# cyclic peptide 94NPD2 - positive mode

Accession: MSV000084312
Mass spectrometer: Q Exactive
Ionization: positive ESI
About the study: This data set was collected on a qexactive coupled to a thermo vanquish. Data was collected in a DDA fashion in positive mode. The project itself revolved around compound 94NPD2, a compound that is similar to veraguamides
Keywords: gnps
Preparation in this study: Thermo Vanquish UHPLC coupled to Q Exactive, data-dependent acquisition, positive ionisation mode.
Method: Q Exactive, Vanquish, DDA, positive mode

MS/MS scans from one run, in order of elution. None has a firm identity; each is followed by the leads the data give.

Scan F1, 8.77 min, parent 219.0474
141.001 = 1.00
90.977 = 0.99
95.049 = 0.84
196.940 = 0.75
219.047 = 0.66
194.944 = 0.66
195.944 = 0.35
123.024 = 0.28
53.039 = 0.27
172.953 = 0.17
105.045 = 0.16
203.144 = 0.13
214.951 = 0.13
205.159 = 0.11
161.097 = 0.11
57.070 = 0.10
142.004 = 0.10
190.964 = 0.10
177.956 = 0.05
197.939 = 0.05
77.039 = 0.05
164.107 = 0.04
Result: Tentatively Diphenylsulfone, O=S(=O)(c1ccccc1)c1ccccc1 (C12H10O2S, [M+H]+).

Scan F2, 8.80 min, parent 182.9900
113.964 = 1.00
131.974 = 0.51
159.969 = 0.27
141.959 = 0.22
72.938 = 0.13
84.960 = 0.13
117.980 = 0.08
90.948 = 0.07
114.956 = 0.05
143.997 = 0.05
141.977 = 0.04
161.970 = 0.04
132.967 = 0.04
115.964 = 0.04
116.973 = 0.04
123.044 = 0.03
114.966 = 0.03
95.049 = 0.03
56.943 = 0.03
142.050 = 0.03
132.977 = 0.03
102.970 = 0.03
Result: Reads as inorganic or metal-containing ion. (p = 0.80)

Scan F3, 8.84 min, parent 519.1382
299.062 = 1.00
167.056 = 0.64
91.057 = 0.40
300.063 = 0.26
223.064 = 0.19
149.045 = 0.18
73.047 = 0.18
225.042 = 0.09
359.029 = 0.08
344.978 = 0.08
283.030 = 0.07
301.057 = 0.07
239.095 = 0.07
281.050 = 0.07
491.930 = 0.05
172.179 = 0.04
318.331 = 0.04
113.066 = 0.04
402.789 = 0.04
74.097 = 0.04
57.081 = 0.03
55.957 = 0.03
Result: Reads as siloxane background ion. (p = 0.95)
